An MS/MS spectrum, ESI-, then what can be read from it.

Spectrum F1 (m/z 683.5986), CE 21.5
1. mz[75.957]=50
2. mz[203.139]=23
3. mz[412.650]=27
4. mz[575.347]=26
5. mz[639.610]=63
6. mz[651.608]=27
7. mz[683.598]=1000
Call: Reads as inorganic or metal-containing ion. It comes off at 25.2 min.

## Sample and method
Organism or sample type: Solanum lycopersicum
Instrument: Thermo Q Exactive Plus Orbitrap
Preparation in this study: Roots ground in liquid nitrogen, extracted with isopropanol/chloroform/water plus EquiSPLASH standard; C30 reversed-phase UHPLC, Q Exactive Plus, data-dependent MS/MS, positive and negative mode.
Sample metadata: strain: Moneymaker; treatment: hypoxia (48 h waterlogging); extract: isopropanol/chloroform/methanol lipid extraction; method: C30 reversed phase, negative mode; material: roots
Project: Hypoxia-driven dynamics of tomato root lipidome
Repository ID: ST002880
